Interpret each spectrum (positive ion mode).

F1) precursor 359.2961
(81.070, 52) "C6H9+", (83.087, 20), (93.070, 34) "C7H9+", (95.086, 75) "C7H11+", (107.086, 59) "C8H11+", (109.102, 45) "C8H13+", (119.085, 18) "C9H11+", (121.102, 96) "C9H13+", (133.101, 46) "C10H13+", (135.118, 100), (147.118, 27), (149.133, 70) "C11H17+", (150.136, 18), (151.112, 16) "C10H15O+", (159.118, 16) "C12H15+", (163.149, 62), (167.108, 23), (173.134, 16), (175.150, 17), (177.127, 32) "C12H17O+ (C12H22O lost)", (181.123, 21) "C11H17O2+ (C13H22 lost)", (187.149, 17) "C14H19+ (C10H20O2 lost)", (189.167, 24), (195.138, 31) "C12H19O2+ (C12H20 lost)", (209.155, 19), (235.169, 19) "C15H23O2+ (C9H16 lost)", (323.272, 26) "C24H35+ (2 H2O lost)", (359.297, 48) "C24H39O2+ precursor"
[M+H-H2O]+ of C24H40O3; best candidate, uncertain: Lithocholic acid, CC(CCC(=O)O)C1CCC2C3CCC4CC(O)CCC4(C)C3CCC12C. Likely class: Steroids and steroid derivatives. Retention time: 413 s.
Ranked candidates for C24H40O3 [M+H-H2O]+: Lithocholic acid, CC(CCC(=O)O)C1CCC2C3CCC4CC(O)CCC4(C)C3CCC12C, p=0.60 | CC(CCC(=O)O)C1CCC2C3CCC4CCCC(O)C4(C)C3CCC12C, p=0.04 | 7alpha-Hydroxy-5beta-cholan-24-oic Acid, CC(CCC(=O)O)C1CCC2C3C(O)CC4CCCCC4(C)C3CCC12C, p=0.03 | other, p=0.33

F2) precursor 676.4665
(87.044, 6) "C4H7O2+", (89.060, 36) "C4H9O2+", (121.065, 15) "C8H9O+", (131.070, 6) "C6H11O3+", (133.086, 100) "C6H13O3+", (134.091, 6), (145.086, 41) "C7H13O3+", (147.081, 18) "C10H11O+", (165.092, 45) "C10H13O2+", (175.097, 7) "C8H15O4+", (177.113, 43) "C8H17O4+", (191.108, 6) "C12H15O2+", (209.118, 14) "C12H17O3+", (221.140, 8) "C10H21O5+", (233.191, 33) "C16H25O+", (247.206, 45) "C17H27O+", (248.209, 8), (277.218, 47), (278.224, 9), (291.232, 71) "C19H31O2+", (292.234, 14), (321.243, 9) "C20H33O3+", (335.261, 7), (447.262, 12) "C22H39O9+", (559.386, 18), (661.457, 30), (662.464, 7), (676.464, 17) "C35H66NO11+ precursor"
Likely formula C35H62O11 ([M+NH4]+, ion C35H66NO11+). Retention time: 413 s.
Ranked candidates for C35H62O11 [M+NH4]+: CCCCCCCCCc1ccc(OCCOCCOCCOCCOCCOCCOCCOCCOCCC(=O)OC)cc1, p=0.16 | CCCCCCCCc1ccc(OCCOCCOCCOCCOCCOCCOCCOCCOCCC(=O)OCC)cc1, p=0.11 | CCCCCCCCCc1ccc(OCCOCCOCCOCCOCCOCCOCCOCCOCCOC(C)=O)cc1, p=0.04 | CCOC(=O)CCOCCOCCOCCOCCOCCOCCOCCOCCOc1ccc(C(C)(C)CC(C)(C)C)cc1 (in silico), p=0.03 | other, p=0.66

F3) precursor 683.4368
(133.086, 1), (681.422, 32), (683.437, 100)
Tentative composition C35H64NaO11+. Another ion of the same compound would help confirm this. Retention time: 414 s.

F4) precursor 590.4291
(87.045, 7), (89.060, 58), (121.065, 49) "C8H9O+", (133.086, 100), (145.086, 18) "C7H13O3+", (147.080, 25) "C10H11O+", (149.096, 6) "C10H13O+", (165.091, 57) "C10H13O2+", (166.095, 6), (177.113, 43), (209.117, 25) "C12H17O3+", (221.138, 11), (233.191, 12) "C16H25O+", (235.137, 6), (247.206, 88) "C17H27O+", (248.208, 16), (271.154, 8) "C14H23O5+", (273.221, 9) "C19H29O+", (277.217, 22) "C18H29O2+", (291.233, 89) "C19H31O2+", (292.236, 28), (335.257, 12), (359.207, 18) "C18H31O7+", (447.259, 25) "C22H39O9+ (C9H21N lost)", (471.333, 12) "C26H47O7+ (C5H13NO2 lost)", (573.405, 35), (574.408, 12), (590.436, 15)
Tentatively CCCCCCCCCc1ccc(OCCOCCOCCOCCOCCOCCOCCOCCO)cc1 or a related isomer (C31H56O9, [M+NH4]+). Retention time: 415 s.
Ranked candidates for C31H56O9 [M+NH4]+: CCCCCCC(C)(C)c1ccc(OCCOCCOCCOCCOCCOCCOCCOCCO)cc1, p=0.19 | CCCCCCCCCc1ccc(OCCOCCOCCOCCOCCOCCOCCOCCO)cc1, p=0.19 | other, p=0.62

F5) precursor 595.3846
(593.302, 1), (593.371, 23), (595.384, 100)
Ion formula C31H56NaO9+; adduct and structure open. Another ion of the same compound would help confirm this. Retention time: 417 s.

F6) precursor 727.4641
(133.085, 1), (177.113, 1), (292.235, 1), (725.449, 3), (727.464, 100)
Tentative composition C37H68NaO12+. This scan alone may not settle the call. Retention time: 418 s.

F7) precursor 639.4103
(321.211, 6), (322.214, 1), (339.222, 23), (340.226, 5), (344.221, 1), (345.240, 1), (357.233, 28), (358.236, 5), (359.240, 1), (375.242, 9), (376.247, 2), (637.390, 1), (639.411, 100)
Ion formula C33H60NaO10+; adduct and structure open. Another ion of the same compound would help confirm this. Retention time: 421 s.

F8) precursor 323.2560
(81.070, 11) "C6H9+", (83.086, 16) "C6H11+", (93.071, 13) "C7H9+", (95.085, 7) "C7H11+", (97.065, 5) "C6H9O+", (97.103, 7), (107.087, 10) "C8H11+", (109.101, 6) "C8H13+", (111.079, 6) "C7H11O+", (111.116, 6) "C8H15+", (113.017, 22), (114.024, 7), (121.100, 15) "C9H13+", (125.096, 7) "C8H13O+ (C10H23NaO2 lost)", (127.032, 7), (135.118, 21) "C10H15+ (C8H21NaO3 lost)", (139.110, 9) "C7H16NaO+ (C11H20O2 lost)", (149.133, 16) "C11H17+ (C7H19NaO3 lost)", (153.129, 5), (163.148, 12) "C12H19+ (C6H17NaO3 lost)", (167.142, 5) "C11H19O+ (C7H17NaO2 lost)", (177.166, 4), (191.179, 6), (205.197, 5), (247.243, 20) "C18H31+ (H5NaO3 lost)", (265.254, 10) "C18H33O+ (H3NaO2 lost)", (321.205, 8), (323.254, 100) "C18H36NaO3+ precursor"
Tentative composition C18H36NaO3+. Retention time: 422 s.
Ranked candidates for C18H36O3 [M+Na]+: 18-hydroxyoctadecanoic acid, O=C(O)CCCCCCCCCCCCCCCCCO, p=0.24 | 10(S)-Hydroxyoctadecanoic acid, CCCCCCCCC(O)CCCCCCCCC(=O)O, p=0.11 | 9-hydroxy-octadecanoate, CCCCCCCCCC(O)CCCCCCCC(=O)O, p=0.04 | 11-Hydroxystearic acid, CCCCCCCC(O)CCCCCCCCCC(=O)O, p=0.04 | other, p=0.57

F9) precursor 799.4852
(87.045, 2) "C4H7O2+", (133.087, 1) "C6H13O3+", (165.091, 1) "C10H13O2+", (177.113, 1), (233.189, 1) "C16H25O+", (234.193, 1), (277.214, 1), (278.218, 1), (493.319, 1) "C28H45O7+", (494.320, 2), (795.530, 1), (796.444, 1), (796.534, 2), (799.483, 100) "C40H72NaO14+ precursor"
Likely formula C40H72O14 ([M+Na]+, ion C40H72NaO14+). Another ion of the same compound would help confirm this. Retention time: 425 s.

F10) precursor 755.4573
(87.045, 1) "C4H7O2+", (233.189, 1), (277.217, 1) "C18H29O2+", (278.220, 1), (752.508, 2), (755.457, 100) "C38H68NaO13+ precursor"
Likely formula C38H68O13 ([M+Na]+, ion C38H68NaO13+). Another ion of the same compound would help confirm this. Retention time: 426 s.

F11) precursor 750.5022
(87.044, 83) "C4H7O2+", (88.049, 4), (89.059, 5) "C4H9O2+", (121.064, 7) "C8H9O+", (131.070, 11) "C6H11O3+", (133.085, 12) "C6H13O3+", (147.081, 12) "C10H11O+", (149.095, 4) "C10H13O+", (165.091, 17) "C10H13O2+", (167.107, 3) "C10H15O2+", (175.097, 5) "C8H15O4+", (191.105, 6) "C12H15O2+", (209.119, 6), (219.122, 18) "C10H19O5+", (220.124, 3), (233.189, 41) "C16H25O+", (234.194, 8), (259.207, 6) "C18H27O+", (263.150, 3), (275.240, 3), (277.217, 56) "C18H29O2+", (278.221, 9), (321.245, 6), (345.238, 5), (449.286, 11), (733.475, 3), (734.470, 3), (750.502, 100) "C38H72NO13+ precursor"
Tentatively CCCCCCCCc1ccc(OCCOCCOCCOCCOCCOCCOCCOCCOCCOCCOCCOC(C)=O)cc1 or a related isomer (C38H68O13, [M+NH4]+). Retention time: 426 s.
Ranked candidates for C38H68O13 [M+NH4]+: CCCCCCCCc1ccc(OCCOCCOCCOCCOCCOCCOCCOCCOCCOCCOCCOC(C)=O)cc1, p=0.30 | CC(=O)OCCOCCOCCOCCOCCOCCOCCOCCOCCOCCOCCOc1ccc(C(C)(C)CC(C)(C)C)cc1 (in silico), p=0.11 | other, p=0.59

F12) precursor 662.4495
(87.044, 100) "C4H7O2+", (88.048, 6), (89.060, 7) "C4H9O2+", (121.065, 17) "C8H9O+", (131.070, 10) "C6H11O3+", (133.086, 13) "C6H13O3+", (147.081, 11) "C10H11O+", (149.095, 5) "C10H13O+", (163.112, 3), (165.091, 24) "C10H13O2+", (175.095, 6) "C8H15O4+", (177.116, 3), (191.108, 4), (209.118, 6) "C12H17O3+", (211.133, 3), (219.124, 19) "C10H19O5+", (233.190, 59) "C16H25O+", (234.193, 10), (259.206, 4), (263.148, 3), (277.217, 66) "C18H29O2+", (278.220, 15), (303.231, 3), (321.243, 7) "C20H33O3+", (345.238, 4), (533.293, 3), (645.430, 3), (662.450, 88) "C34H64NO11+ precursor"
Tentatively CCCCCCCCc1ccc(OCCOCCOCCOCCOCCOCCOCCOCCOCCOC(C)=O)cc1 or a related isomer (C34H60O11, [M+NH4]+). This scan alone may not settle the call. Retention time: 427 s.
Ranked candidates for C34H60O11 [M+NH4]+: CCCCCCCCc1ccc(OCCOCCOCCOCCOCCOCCOCCOCCOCCOC(C)=O)cc1, p=0.18 | CC(=O)OCCOCCOCCOCCOCCOCCOCCOCCOCCOc1ccc(C(C)(C)CC(C)(C)C)cc1 (in silico), p=0.05 | other, p=0.77

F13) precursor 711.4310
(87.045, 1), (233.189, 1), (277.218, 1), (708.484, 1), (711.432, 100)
Tentative composition C36H64NaO12+. Retention time: 427 s.

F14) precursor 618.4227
(87.045, 100) "C4H7O2+", (88.047, 5), (89.060, 5) "C4H9O2+", (121.064, 13) "C8H9O+", (131.070, 8) "C6H11O3+", (133.086, 9) "C6H13O3+", (147.080, 13) "C10H11O+", (149.096, 4) "C10H13O+", (165.091, 18) "C10H13O2+", (209.117, 6) "C12H17O3+", (219.123, 12) "C10H19O5+", (233.190, 54) "C16H25O+", (234.193, 9), (259.207, 4), (277.216, 58) "C18H29O2+", (278.219, 9), (289.942, 4), (321.240, 5) "C20H33O3+", (331.954, 6), (393.971, 9), (413.979, 5), (415.972, 5), (455.988, 7), (475.995, 9), (477.991, 14), (540.008, 35), (558.019, 12), (618.423, 53) "C32H60NO10+ precursor"
Tentatively CCCCCCCCc1ccc(OCCOCCOCCOCCOCCOCCOCCOCCOC(C)=O)cc1 or a related isomer (C32H56O10, [M+NH4]+). Retention time: 429 s.
Ranked candidates for C32H56O10 [M+NH4]+: CCCCCCCCc1ccc(OCCOCCOCCOCCOCCOCCOCCOCCOC(C)=O)cc1, p=0.28 | CC(=O)OCCOCCOCCOCCOCCOCCOCCOCCOc1ccc(C(C)(C)CC(C)(C)C)cc1 (in silico), p=0.11 | other, p=0.61

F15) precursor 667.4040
(87.044, 1) "C4H7O2+", (233.191, 1) "C16H25O+", (234.193, 1), (277.215, 1), (345.238, 1) "C20H34NaO3+", (664.449, 1), (667.405, 100) "C34H60NaO11+ precursor"
Ion formula C34H60NaO11+; adduct and structure open. Another ion of the same compound would help confirm this. Retention time: 429 s.

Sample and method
Source: Homo sapiens
Acquired on: maXis
Preparation in this study: Feces extracted in 50% MeOH with sulfamethazine, diluted 10x, C18 reversed-phase UHPLC on a Bruker maXis Impact QTOF.
Sample: treatment: with buffer; clinical group: HIV infection with opioid and methamphetamine addiction; method: C18 RP-UHPLC, Bruker maXis Impact; extract: 50% methanol; material: feces
Title: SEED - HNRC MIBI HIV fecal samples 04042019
